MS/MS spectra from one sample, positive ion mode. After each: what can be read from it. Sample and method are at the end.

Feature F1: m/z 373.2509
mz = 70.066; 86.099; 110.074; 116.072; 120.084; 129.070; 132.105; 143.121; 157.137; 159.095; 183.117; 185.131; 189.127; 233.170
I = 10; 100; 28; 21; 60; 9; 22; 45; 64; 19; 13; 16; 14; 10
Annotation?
Best ion formula, uncertain: C17H33N4O5+. This scan alone may not settle the call. Much of the strong signal is not assigned to this ion. tR 3.3 min.

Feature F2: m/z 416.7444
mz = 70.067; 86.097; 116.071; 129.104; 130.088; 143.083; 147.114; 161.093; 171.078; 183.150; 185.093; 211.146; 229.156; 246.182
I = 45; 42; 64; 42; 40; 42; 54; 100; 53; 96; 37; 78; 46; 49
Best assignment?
Small ions: 116.071 C5H10NO2+, 86.097 C5H12N+, 70.067 C4H8N+. tR 2.7 min.

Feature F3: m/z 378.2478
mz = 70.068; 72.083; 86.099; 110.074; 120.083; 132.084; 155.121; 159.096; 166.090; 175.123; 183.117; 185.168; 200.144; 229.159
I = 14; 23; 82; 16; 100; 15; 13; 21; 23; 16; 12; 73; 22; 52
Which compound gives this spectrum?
Best ion formula, uncertain: C18H36NO7+. The call may need more than this one scan. Much of the strong signal is not assigned to this ion. tR 3.7 min.

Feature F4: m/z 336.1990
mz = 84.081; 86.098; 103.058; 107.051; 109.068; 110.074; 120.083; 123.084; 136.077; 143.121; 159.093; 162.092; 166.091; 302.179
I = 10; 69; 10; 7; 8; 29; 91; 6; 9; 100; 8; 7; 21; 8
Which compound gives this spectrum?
Small ions: 86.098 C5H12N+, 84.081 C5H10N+. tR 3.5 min.

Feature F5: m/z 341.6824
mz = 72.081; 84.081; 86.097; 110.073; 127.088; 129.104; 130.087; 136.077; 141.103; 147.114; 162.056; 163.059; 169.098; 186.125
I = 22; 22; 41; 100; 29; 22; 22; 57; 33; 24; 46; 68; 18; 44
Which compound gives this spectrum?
Small ions: 86.097 C5H12N+, 84.081 C5H10N+, 72.081 C4H10N+. tR 2.8 min.

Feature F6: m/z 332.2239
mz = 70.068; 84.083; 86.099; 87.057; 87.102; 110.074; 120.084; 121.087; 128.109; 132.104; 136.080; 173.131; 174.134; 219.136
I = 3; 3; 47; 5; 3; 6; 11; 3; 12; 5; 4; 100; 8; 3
label = -; -; C5H12N+; C3H7N2O+; -; -; -; -; C7H14NO+; C6H14NO2+; -; C8H17N2O2+; -; -
Best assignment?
Tentatively Ser-Ile-Leu, CCC(C)C(NC(=O)C(N)CO)C(=O)NC(CC(C)C)C(=O)O or a related isomer (C15H29N3O5, [M+H]+). tR 3.3 min.
Structure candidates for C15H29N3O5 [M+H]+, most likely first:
0.16 Ser-Ile-Ile, CCC(C)C(NC(=O)C(NC(=O)C(N)CO)C(C)CC)C(=O)O
0.10 Ser-Ile-Leu, CCC(C)C(NC(=O)C(N)CO)C(=O)NC(CC(C)C)C(=O)O
0.04 Ser-Leu-Leu, CC(C)CC(NC(=O)C(CC(C)C)NC(=O)C(N)CO)C(=O)O
0.04 Ser-Leu-Ile, CCC(C)C(NC(=O)C(CC(C)C)NC(=O)C(N)CO)C(=O)O
0.66 other

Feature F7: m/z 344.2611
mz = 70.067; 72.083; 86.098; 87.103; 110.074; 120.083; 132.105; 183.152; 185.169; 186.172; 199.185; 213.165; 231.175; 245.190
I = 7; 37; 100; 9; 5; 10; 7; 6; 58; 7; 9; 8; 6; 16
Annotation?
Small ions: 86.098 C5H12N+, 72.083 C4H10N+, 70.067 C4H8N+. tR 3.4 min.

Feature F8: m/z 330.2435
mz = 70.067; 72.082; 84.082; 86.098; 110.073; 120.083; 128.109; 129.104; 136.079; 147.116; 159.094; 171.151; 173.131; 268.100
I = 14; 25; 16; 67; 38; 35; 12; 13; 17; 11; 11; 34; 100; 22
label = C4H8N+; C4H10N+; C5H10N+; C5H12N+; C5H8N3+; -; C7H14NO+; C6H13N2O+; -; -; C10H11N2+; C9H19N2O+; C8H17N2O2+; -
What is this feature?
C16H32N3O4+; most likely C16H31N3O4 as [M+H]+. No structure assigned. This scan alone may not settle the call. tR 3.1 min.

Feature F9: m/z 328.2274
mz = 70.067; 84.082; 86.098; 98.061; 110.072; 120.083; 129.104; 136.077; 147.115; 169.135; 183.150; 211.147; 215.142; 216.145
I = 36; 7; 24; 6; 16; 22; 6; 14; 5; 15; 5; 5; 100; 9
label = C4H8N+; C5H10N+; C5H12N+; C5H8NO+; C5H8N3+; -; C6H13N2O+; C8H10NO+; -; C9H17N2O+; C10H19N2O+; C11H19N2O2+; -; -
Identity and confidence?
Tentatively Ile-Pro-Val, CCC(C)C(N)C(=O)N1CCCC1C(=O)NC(C(=O)O)C(C)C or a related isomer (C16H29N3O4, [M+H]+). tR 3.0 min.
Structure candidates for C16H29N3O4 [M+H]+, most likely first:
0.27 Leu-Pro-Val, CC(C)CC(N)C(=O)N1CCCC1C(=O)NC(C(=O)O)C(C)C
0.23 Ile-Pro-Val, CCC(C)C(N)C(=O)N1CCCC1C(=O)NC(C(=O)O)C(C)C
0.50 other

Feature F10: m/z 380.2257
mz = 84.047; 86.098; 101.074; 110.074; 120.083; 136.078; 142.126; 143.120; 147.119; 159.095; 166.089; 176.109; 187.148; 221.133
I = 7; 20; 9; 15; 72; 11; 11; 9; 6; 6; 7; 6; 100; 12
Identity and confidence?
Small ions: 143.120 C7H15N2O+, 86.098 C5H12N+. tR 3.5 min.

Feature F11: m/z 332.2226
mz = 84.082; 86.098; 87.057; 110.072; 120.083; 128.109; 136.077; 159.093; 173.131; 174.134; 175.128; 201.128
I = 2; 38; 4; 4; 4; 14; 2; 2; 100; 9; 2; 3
label = -; C5H12N+; C3H7N2O+; C5H8N3+; -; C7H14NO+; -; -; C8H17N2O2+; -; -; -
What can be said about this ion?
Tentatively Ser-Ile-Leu, CCC(C)C(NC(=O)C(N)CO)C(=O)NC(CC(C)C)C(=O)O or a related isomer (C15H29N3O5, [M+H]+). tR 3.2 min.
Structure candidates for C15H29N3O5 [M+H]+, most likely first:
0.16 Ser-Ile-Ile, CCC(C)C(NC(=O)C(NC(=O)C(N)CO)C(C)CC)C(=O)O
0.10 Ser-Ile-Leu, CCC(C)C(NC(=O)C(N)CO)C(=O)NC(CC(C)C)C(=O)O
0.04 Ser-Leu-Leu, CC(C)CC(NC(=O)C(CC(C)C)NC(=O)C(N)CO)C(=O)O
0.04 Ser-Leu-Ile, CCC(C)C(NC(=O)C(CC(C)C)NC(=O)C(N)CO)C(=O)O
0.66 other

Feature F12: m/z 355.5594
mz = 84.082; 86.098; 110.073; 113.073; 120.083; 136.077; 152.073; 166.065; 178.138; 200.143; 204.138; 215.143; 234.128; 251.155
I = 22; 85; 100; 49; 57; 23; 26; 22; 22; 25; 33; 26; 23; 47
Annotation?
Small ions: 113.073 C5H9N2O+, 86.098 C5H12N+, 84.082 C5H10N+. tR 3.2 min.

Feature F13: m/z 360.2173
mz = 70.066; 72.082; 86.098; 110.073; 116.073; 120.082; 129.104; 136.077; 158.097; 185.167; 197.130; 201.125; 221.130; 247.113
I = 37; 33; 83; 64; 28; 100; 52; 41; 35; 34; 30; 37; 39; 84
label = C4H8N+; C4H10N+; C5H12N+; -; C5H10NO2+; -; C6H13N2O+; C8H10NO+; C11H12N+; C10H21N2O+; C10H17N2O2+; C9H17N2O3+; -; -
Identity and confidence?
C16H30N3O6+; most likely C16H29N3O6 as [M+H]+. No structure assigned. This scan alone may not settle the call. tR 3.0 min.
Structure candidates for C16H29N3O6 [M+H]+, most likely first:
0.11 Val-Glu-Leu, CC(C)CC(NC(=O)C(CCC(=O)O)NC(=O)C(N)C(C)C)C(=O)O
0.04 Val-Glu-Ile, CCC(C)C(NC(=O)C(CCC(=O)O)NC(=O)C(N)C(C)C)C(=O)O
0.04 Glu-Val-Leu, CC(C)CC(NC(=O)C(NC(=O)C(N)CCC(=O)O)C(C)C)C(=O)O
0.81 other

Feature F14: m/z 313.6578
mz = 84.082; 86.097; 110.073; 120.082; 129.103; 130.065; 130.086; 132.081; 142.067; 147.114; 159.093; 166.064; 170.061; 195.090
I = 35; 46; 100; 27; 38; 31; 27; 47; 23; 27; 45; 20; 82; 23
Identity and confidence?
Small ions: 86.097 C5H12N+, 84.082 C5H10N+. tR 2.7 min.

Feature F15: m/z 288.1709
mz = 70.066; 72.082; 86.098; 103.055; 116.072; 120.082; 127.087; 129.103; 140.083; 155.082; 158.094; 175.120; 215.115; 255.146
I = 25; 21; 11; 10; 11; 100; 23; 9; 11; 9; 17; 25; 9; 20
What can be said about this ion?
Tentative formulas, best first: C16H22N3O2+ 0.62. The first would be C16H21N3O2 as [M+H]+. Assuming C16H22N3O2+: fragment formulas: 158.094 C6H12N3O2+, 155.082 C7H11N2O2+, 140.083 C6H10N3O+, 129.103 C6H13N2O+, 127.087 C6H11N2O+, 116.072 C5H10NO2+, 103.055 C8H7+, 86.098 C5H12N+, 72.082 C4H10N+, 70.066 C4H8N+. tR 2.7 min.

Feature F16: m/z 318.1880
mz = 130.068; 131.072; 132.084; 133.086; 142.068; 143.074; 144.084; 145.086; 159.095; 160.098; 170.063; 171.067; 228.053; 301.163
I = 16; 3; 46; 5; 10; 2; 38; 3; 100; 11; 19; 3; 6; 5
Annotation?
Tentative formulas, best first: C14H28N3O3S+ 0.60. The first would be C14H27N3O3S as [M+H]+. Assuming C14H28N3O3S+: fragments: 301.163 C14H25N2O3S+, 170.063 C8H12NOS+, 159.095 C7H15N2S+, 144.084 C7H14NS+, 142.068 C7H12NS+, 132.084 C6H14NS+, 130.068 C6H12NS+. tR 3.5 min.

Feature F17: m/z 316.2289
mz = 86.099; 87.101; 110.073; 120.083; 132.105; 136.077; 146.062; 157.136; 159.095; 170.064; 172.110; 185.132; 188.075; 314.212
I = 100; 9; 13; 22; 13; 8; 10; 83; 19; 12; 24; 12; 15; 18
label = C5H12N+; -; -; -; -; C8H10NO+; C9H8NO+; -; -; -; C7H14N3O2+; C14H17+; -; -
What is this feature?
Best ion formula, uncertain: C15H30N3O4+. tR 3.3 min.

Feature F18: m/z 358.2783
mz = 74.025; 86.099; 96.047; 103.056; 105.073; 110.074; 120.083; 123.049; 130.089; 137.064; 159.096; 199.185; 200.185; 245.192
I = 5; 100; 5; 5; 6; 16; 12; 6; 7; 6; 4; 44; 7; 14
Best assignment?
Small ions: 130.089 C6H12NO2+, 86.099 C5H12N+. tR 3.7 min.

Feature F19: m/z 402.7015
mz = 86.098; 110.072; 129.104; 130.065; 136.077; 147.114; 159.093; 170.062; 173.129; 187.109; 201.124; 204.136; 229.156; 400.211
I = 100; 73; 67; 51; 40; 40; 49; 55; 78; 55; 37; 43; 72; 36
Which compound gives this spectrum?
Small ions: 86.098 C5H12N+. tR 2.7 min.

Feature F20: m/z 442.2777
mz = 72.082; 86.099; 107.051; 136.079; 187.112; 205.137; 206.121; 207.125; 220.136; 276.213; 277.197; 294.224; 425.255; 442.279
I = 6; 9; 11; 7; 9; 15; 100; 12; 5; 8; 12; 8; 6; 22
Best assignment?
Best ion formula, uncertain: C25H36N3O4+. This scan alone may not settle the call. Much of the strong signal is not assigned to this ion. tR 3.3 min.

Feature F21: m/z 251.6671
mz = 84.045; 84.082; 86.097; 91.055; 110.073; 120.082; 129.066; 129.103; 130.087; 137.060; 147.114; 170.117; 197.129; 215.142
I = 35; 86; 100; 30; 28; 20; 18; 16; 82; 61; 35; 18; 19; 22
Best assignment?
Not annotated. tR 2.6 min.

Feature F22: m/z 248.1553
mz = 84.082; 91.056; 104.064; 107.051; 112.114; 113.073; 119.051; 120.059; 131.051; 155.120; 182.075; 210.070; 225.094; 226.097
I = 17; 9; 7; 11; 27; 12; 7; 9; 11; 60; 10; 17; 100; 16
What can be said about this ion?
Small ions: 113.073 C5H9N2O+, 112.114 C7H14N+, 84.082 C5H10N+. tR 3.1 min.

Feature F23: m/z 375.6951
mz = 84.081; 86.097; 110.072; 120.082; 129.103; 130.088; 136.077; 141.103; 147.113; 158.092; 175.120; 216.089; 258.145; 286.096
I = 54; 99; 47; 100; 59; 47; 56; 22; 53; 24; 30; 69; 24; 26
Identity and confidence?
Small ions: 86.097 C5H12N+, 84.081 C5H10N+. tR 2.7 min.

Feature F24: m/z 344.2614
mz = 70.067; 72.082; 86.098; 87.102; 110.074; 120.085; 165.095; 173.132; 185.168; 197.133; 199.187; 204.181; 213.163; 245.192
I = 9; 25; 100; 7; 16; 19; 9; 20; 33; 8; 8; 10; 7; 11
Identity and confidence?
Small ions: 86.098 C5H12N+, 72.082 C4H10N+, 70.067 C4H8N+. tR 3.4 min.

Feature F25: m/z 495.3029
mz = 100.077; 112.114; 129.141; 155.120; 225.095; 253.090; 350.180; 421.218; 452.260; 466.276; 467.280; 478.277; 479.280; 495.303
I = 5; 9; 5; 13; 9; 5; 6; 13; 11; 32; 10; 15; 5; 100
label = C5H10NO+; C7H14N+; C7H17N2+; C8H15N2O+; C15H13O2+; -; -; C25H29N2O4+; C26H34N3O4+; C27H36N3O4+; -; C28H36N3O4+; -; C28H39N4O4+ (precursor)
Annotation?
C28H39N4O4+; most likely C28H38N4O4 as [M+H]+. No structure assigned. tR 3.1 min.
Structure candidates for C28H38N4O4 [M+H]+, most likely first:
0.17 O=C1CC2NCCCNCCCCN(CCCN1)C(=O)CCc1ccc(O)c(c1)Oc1ccc2cc1 (in silico)
0.83 other

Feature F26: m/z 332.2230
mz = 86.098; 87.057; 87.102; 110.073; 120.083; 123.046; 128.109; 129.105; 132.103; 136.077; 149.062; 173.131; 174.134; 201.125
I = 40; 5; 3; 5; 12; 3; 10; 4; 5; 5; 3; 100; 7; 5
label = C5H12N+; C3H7N2O+; -; C5H8N3+; -; -; C7H14NO+; -; C6H14NO2+; C8H10NO+; -; C8H17N2O2+; -; C9H17N2O3+
Best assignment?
Tentatively Ser-Ile-Leu, CCC(C)C(NC(=O)C(N)CO)C(=O)NC(CC(C)C)C(=O)O or a related isomer (C15H29N3O5, [M+H]+). Likely class: Carboxylic acids and derivatives. tR 3.2 min.
Structure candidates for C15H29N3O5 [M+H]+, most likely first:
0.16 Ser-Ile-Ile, CCC(C)C(NC(=O)C(NC(=O)C(N)CO)C(C)CC)C(=O)O
0.10 Ser-Ile-Leu, CCC(C)C(NC(=O)C(N)CO)C(=O)NC(CC(C)C)C(=O)O
0.04 Ser-Leu-Leu, CC(C)CC(NC(=O)C(CC(C)C)NC(=O)C(N)CO)C(=O)O
0.04 Ser-Leu-Ile, CCC(C)C(NC(=O)C(CC(C)C)NC(=O)C(N)CO)C(=O)O
0.66 other

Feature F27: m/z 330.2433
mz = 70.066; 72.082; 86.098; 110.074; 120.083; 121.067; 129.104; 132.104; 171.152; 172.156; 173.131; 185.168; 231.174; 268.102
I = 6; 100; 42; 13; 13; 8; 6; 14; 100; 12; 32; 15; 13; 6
label = C4H8N+; C4H10N+; C5H12N+; -; -; C8H9O+; C6H13N2O+; C6H14NO2+; C9H19N2O+; -; C13H17+; -; -; -
What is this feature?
C16H32N3O4+; most likely C16H31N3O4 as [M+H]+. No structure assigned. tR 3.1 min.
Structure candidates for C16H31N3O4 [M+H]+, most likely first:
0.29 Val-Val-Leu, CC(C)CC(NC(=O)C(NC(=O)C(N)C(C)C)C(C)C)C(=O)O
0.18 Val-Val-Ile, CCC(C)C(NC(=O)C(NC(=O)C(N)C(C)C)C(C)C)C(=O)O
0.53 other

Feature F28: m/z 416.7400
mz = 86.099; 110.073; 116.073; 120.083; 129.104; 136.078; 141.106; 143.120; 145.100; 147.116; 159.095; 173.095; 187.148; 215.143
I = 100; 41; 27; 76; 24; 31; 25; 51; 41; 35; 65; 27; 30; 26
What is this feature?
Small ions: 116.073 C5H10NO2+, 86.099 C5H12N+. tR 3.4 min.

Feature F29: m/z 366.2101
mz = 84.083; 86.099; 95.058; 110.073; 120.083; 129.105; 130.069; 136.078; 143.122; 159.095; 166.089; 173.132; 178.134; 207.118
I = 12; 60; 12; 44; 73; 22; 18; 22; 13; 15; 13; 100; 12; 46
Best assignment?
Small ions: 129.105 C6H13N2O+. tR 3.4 min.

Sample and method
Species: Mus musculus
Mass spectrometer: maXis
Preparation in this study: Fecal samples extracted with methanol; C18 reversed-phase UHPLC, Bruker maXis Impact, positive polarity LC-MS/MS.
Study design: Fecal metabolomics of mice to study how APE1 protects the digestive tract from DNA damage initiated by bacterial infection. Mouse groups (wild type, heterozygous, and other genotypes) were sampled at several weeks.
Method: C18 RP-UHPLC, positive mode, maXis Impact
Material: feces
Extract: methanol
Dataset: SEED Mouse Fecal
Tags: mouse, fecal, SEED
MassIVE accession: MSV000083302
